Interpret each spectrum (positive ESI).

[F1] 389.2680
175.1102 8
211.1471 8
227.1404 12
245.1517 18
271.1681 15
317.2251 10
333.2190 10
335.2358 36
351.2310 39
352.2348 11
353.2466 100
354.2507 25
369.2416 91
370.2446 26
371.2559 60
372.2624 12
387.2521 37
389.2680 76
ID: Composition C24H37O4+; not identified further. Retention 268 s.

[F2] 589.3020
299.1380 6 C17H19N2O3+
301.1529 3 C17H21N2O3+
332.1754 3 C21H22N3O+
333.1828 12
334.1862 3
346.1901 21 C22H24N3O+
347.1948 6
348.2057 10 C22H26N3O+
349.2081 3
392.1970 5 C23H26N3O3+ (loss of C10H15NO3)
405.2078 4
406.2100 8 C24H28N3O3+ (loss of C9H13NO3)
421.2348 7
464.2178 34 C26H30N3O5+ (loss of C7H11NO)
465.2238 29 C28H33O6+ (loss of C5H8N4)
466.2313 13 C26H32N3O5+ (loss of C7H9NO)
587.2815 3
589.3025 100 C33H41N4O6+ precursor
ID: Ion C33H41N4O6+, likely [M+H]+ of C33H40N4O6; structure open. Likely class: Tetrapyrroles and derivatives. Retention 255 s.
Possible structures for C33H40N4O6 [M+H]+ (probability): CC=C1C(=CC2=NC(=Cc3[nH]c(CC4NC(=O)C(CC)=C4C)c(C)c3CCC(=O)O)C(CCC(=O)O)=C2C)NC(=O)C1C (in silico): 0.13; other: 0.87

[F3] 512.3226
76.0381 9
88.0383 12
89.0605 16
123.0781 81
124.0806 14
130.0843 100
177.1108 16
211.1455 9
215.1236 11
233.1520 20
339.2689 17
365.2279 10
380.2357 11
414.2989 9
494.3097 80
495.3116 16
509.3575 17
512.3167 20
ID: Tentative composition C27H46NO8+. A better scan would help confirm this. Retention 257 s.

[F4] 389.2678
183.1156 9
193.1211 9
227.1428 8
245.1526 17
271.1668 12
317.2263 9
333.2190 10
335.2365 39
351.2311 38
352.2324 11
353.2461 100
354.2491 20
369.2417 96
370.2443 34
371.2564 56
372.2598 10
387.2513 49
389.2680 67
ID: Composition C24H37O4+; not identified further. Retention 267 s.

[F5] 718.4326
83.0479 18
102.0899 14
115.0737 12
116.1058 12 C6H14NO+
127.0742 16 C7H11O2+
144.1005 100
145.1034 8
158.1163 91 C8H16NO2+
159.1197 8
302.1957 10 C15H28NO5+
399.2406 5
522.3429 10 C29H48NO7+ (loss of C7H16O6)
540.3523 12 C29H50NO8+ (loss of C7H14O5)
558.3635 97 C29H52NO9+ (loss of C7H12O4)
559.3668 33
560.3486 14
716.4590 43
718.4383 57 C36H64NO13+ precursor
ID: Ion C36H64NO13+, likely [M+H]+ of C36H63NO13; structure open. Likely class: Organooxygen compounds. Retention 269 s.

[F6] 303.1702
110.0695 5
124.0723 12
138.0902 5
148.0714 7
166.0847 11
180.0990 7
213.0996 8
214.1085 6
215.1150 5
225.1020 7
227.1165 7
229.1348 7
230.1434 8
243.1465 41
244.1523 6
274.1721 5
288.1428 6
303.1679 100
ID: Tentative composition C17H23N2O3+. Retention 264 s.

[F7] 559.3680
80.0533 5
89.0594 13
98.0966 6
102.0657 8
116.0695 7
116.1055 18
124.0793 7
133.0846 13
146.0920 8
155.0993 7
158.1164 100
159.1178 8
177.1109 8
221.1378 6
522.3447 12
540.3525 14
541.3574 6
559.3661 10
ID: Fragments with one fitting formula: 116.0695 C5H10NO2+, 102.0657 C3H8N3O+, 98.0966 C6H12N+, 89.0594 C4H9O2+. Retention 266 s.

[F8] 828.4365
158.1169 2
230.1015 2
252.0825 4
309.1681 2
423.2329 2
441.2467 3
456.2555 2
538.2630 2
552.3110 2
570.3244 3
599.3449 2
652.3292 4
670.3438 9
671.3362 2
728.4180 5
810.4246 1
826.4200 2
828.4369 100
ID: Mass differences fit H2O to 810.4246. Retention 261 s.

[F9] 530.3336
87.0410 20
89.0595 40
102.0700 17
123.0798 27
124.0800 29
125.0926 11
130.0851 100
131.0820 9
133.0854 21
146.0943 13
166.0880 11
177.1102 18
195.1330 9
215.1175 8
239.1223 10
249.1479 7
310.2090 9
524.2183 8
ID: Fragments with one fitting formula: 89.0595 C4H9O2+. Possible markers: 89.0595 (polyethylene glycol unit). Retention 270 s.

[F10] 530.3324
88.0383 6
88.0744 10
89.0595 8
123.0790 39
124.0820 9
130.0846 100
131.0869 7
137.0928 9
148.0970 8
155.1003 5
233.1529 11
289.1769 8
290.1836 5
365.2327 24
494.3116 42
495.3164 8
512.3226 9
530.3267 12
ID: Mass differences fit 2 H2O to 494.3116. Fragments with one fitting formula: 148.0970 C6H14NO3+, 89.0595 C4H9O2+, 88.0383 C3H6NO2+. Retention 258 s.

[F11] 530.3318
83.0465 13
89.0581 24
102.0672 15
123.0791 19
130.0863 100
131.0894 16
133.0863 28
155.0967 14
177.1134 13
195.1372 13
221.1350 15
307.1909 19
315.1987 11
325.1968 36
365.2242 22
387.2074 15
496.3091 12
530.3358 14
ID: Fragments with one fitting formula: 133.0863 C6H13O3+, 130.0863 C6H12NO2+. Possible markers: 133.0863 (polyethylene glycol unit). Retention 271 s.

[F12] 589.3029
299.1397 6 C17H19N2O3+
332.1758 3 C21H22N3O+
333.1823 15
334.1871 4
346.1909 24 C22H24N3O+
347.1951 6
348.2066 10 C22H26N3O+
392.1967 5 C23H26N3O3+ (loss of C10H15NO3)
405.2015 3 C21H29N2O6+ (loss of C12H12N2)
406.2098 12 C24H28N3O3+ (loss of C9H13NO3)
407.2142 4
421.2347 9
447.2172 3 C28H31O5+ (loss of C5H10N4O)
464.2182 38
465.2246 34 C28H33O6+ (loss of C5H8N4)
466.2290 15
587.2854 3
589.3021 100 C33H41N4O6+ precursor
ID: Ion C33H41N4O6+, likely [M+H]+ of C33H40N4O6; structure open. Likely class: Tetrapyrroles and derivatives. Retention 256 s.
Possible structures for C33H40N4O6 [M+H]+ (probability): CC=C1C(=CC2=NC(=Cc3[nH]c(CC4NC(=O)C(CC)=C4C)c(C)c3CCC(=O)O)C(CCC(=O)O)=C2C)NC(=O)C1C (in silico): 0.13; other: 0.87

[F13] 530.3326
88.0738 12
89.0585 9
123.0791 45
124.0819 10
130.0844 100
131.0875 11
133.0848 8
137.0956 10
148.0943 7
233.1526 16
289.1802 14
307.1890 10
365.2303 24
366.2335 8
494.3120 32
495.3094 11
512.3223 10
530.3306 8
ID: Ion C27H48NO9+, likely [M+H]+ of C27H47NO9; structure open. Retention 257 s.

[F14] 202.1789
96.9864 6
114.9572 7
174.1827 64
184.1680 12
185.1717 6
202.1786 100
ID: Tentative composition C11H24NO2+. A better scan would help confirm this. Retention 270 s.

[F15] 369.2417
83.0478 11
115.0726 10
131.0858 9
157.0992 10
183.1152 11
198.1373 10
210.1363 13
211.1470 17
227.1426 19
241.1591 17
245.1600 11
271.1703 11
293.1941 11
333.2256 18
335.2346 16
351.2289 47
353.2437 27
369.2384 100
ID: Fragments with one fitting formula: 131.0858 C10H11+. Retention 266 s.

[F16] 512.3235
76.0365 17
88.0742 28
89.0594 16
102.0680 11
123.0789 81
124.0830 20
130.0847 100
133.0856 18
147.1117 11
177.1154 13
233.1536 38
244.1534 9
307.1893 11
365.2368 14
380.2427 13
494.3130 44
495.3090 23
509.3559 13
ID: Tentative composition C27H46NO8+. A better scan would help confirm this. Retention 256 s.

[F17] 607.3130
124.0753 12 C7H10NO+
148.0752 37 C9H10NO+
166.0841 70
180.1005 100
181.1061 25
273.1542 14 C11H21N4O4+
287.1366 20 C13H21NO6+•
291.1686 60 C16H23N2O3+
299.1385 19 C17H19N2O3+
303.1672 98
304.1731 14
305.1477 51 C16H21N2O4+
346.1930 13 C24H26O2+•
357.1398 16 C14H21N4O7+
480.2166 20 C31H30NO4+ (loss of C2H13N3O3)
482.2261 14 C26H32N3O6+ (loss of C7H11NO)
605.3044 21
607.3085 39
ID: Tentative composition C33H43N4O7+. A better scan would help confirm this. Retention 258 s.

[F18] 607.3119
148.0743 26 C7H8N4+•
166.0853 87 C9H12NO2+
180.0998 56
181.1057 12
273.1618 13 C21H21+
291.1682 82 C16H23N2O3+
292.1721 15
299.1393 11 C17H19N2O3+
303.1686 77 C17H23N2O3+
304.1709 11
305.1483 49 C16H21N2O4+
306.1558 10 C13H24NO7+
480.2138 29
482.2281 12 C26H32N3O6+ (loss of C7H11NO)
587.2903 17
589.3024 13 C33H41N4O6+ (loss of H2O)
605.3021 12
607.3120 100 C33H43N4O7+ precursor
ID: Tentative composition C33H43N4O7+. Retention 260 s.

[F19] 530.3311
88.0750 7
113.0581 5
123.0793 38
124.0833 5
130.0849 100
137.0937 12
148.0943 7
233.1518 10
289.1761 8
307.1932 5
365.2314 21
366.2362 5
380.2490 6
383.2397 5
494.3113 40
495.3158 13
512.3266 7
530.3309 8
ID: Mass differences fit 2 H2O to 494.3113. Fragments with one fitting formula: 88.0750 C4H10NO+. Retention 256 s.

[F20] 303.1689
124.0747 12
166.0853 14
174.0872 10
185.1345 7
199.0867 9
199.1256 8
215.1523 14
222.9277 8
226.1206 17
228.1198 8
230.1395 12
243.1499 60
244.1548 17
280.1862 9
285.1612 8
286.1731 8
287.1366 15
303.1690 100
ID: Tentative composition C17H23N2O3+. A better scan would help confirm this. Retention 262 s.

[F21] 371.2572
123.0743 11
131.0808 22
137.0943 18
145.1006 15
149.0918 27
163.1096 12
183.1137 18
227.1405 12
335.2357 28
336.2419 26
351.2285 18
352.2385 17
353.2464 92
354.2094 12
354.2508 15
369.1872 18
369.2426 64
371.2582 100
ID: Composition C24H35O3+; not identified further. Retention 269 s.

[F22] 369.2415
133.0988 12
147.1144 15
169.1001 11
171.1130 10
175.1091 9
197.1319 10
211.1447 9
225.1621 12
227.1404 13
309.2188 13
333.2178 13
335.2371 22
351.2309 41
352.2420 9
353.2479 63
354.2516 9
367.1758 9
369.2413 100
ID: Tentative composition C24H33O3+. Retention 268 s.

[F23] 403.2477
137.0565 8
144.1025 8
187.0766 9
195.1199 9
198.1355 10
215.1426 11 C15H19O+ (loss of C9H16O4)
245.1492 10
321.2178 16
322.2248 14
325.2201 8
339.2308 30 C23H31O2+ (loss of CH2O2 + H2O)
340.2410 11 C23H32O2+•
349.2204 28
367.2280 74 C24H31O3+ (loss of 2 H2O)
368.2316 10
385.2355 100 C24H33O4+ (loss of H2O)
386.2389 39
403.2506 11 C24H35O5+ precursor
ID: Composition C24H35O5+; not identified further. A better scan would help confirm this. Retention 260 s.

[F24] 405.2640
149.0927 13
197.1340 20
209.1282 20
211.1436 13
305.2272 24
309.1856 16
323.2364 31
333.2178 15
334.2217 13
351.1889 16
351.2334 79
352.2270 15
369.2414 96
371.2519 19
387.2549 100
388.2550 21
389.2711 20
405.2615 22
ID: Composition C24H37O5+; not identified further. A better scan would help confirm this. Retention 256 s.

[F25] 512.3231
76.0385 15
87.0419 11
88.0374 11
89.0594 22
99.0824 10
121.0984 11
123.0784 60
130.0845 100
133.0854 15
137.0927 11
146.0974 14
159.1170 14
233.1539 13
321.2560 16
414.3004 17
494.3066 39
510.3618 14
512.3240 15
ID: Tentative composition C27H46NO8+. A better scan would help confirm this. Retention 258 s.

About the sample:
Organism: Homo sapiens
Instrument: maXis impact HD
Study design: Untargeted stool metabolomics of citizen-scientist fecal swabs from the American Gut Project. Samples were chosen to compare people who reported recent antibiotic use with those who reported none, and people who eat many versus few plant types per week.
Extract: 90% ethanol-water
Method: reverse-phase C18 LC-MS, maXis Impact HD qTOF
Material: stool (fecal swab)
Study: American Gut Phase 1 - Metabolomics
